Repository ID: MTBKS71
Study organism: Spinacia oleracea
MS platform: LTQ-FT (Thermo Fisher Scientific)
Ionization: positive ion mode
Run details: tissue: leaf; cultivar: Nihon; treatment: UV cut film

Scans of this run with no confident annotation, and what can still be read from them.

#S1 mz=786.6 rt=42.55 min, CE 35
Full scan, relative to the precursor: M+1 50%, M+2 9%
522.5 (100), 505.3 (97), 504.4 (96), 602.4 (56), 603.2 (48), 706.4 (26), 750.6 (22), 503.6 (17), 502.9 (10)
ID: Tentative composition C44H85NO8P+.

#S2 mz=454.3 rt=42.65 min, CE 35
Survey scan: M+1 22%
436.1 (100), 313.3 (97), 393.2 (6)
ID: Tentative composition C21H45NO7P+. A better scan would help confirm this.

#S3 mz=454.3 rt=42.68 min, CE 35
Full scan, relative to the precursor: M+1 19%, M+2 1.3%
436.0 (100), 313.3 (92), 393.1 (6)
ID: Tentative composition C21H45NO7P+.

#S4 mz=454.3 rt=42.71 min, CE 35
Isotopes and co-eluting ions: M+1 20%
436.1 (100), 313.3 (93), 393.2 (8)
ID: Tentative composition C21H45NO7P+. A better scan would help confirm this.

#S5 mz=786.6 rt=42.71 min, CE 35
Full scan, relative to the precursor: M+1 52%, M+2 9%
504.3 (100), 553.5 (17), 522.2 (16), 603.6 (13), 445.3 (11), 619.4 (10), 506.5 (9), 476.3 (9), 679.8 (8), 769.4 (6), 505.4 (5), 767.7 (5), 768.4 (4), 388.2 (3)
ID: Tentative composition C44H85NO8P+.

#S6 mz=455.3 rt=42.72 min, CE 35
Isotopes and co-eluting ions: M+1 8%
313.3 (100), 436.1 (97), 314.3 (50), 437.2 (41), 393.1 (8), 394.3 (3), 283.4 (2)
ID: Tentative composition C21H45NO7P+. The selected precursor is its M+1 isotope peak.

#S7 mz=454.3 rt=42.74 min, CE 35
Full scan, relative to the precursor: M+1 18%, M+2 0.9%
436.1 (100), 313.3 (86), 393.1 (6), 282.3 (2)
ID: Tentative composition C21H45NO7P+. A better scan would help confirm this.

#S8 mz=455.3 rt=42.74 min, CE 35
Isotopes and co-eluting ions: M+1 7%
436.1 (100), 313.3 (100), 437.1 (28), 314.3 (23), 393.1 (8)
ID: Tentative composition C21H45NO7P+. The selected precursor is its M+1 isotope peak.

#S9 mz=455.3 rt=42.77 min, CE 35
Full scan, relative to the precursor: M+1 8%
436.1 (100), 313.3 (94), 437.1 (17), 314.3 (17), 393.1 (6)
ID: Tentative composition C21H45NO7P+. The selected precursor is its M+1 isotope peak.

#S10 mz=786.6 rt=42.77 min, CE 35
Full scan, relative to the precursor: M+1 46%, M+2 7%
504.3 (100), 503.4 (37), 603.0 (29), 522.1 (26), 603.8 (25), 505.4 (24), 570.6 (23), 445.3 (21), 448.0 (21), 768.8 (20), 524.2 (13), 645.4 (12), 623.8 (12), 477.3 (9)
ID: Tentative composition C44H85NO8P+.

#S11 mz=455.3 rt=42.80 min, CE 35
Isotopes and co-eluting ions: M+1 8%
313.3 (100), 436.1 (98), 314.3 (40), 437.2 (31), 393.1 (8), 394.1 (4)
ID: Tentative composition C21H45NO7P+. The selected precursor is its M+1 isotope peak.

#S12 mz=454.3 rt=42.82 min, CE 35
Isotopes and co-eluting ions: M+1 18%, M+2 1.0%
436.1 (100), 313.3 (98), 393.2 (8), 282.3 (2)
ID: Tentative composition C21H45NO7P+. A better scan would help confirm this.

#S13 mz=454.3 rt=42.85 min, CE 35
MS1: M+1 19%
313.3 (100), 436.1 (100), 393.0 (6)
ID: Tentative composition C21H45NO7P+. A better scan would help confirm this.

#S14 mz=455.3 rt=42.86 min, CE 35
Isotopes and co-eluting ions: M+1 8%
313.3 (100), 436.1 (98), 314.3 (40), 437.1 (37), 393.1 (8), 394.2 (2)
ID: A weak lead: LPE 16:0, C21H44NO7P, [M+H]+. The selected precursor is its M+1 isotope peak. Estimated probability 0.65.

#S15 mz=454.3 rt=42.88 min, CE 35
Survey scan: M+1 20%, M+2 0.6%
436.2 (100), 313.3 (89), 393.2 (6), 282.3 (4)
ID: Tentative composition C21H45NO7P+. A better scan would help confirm this.
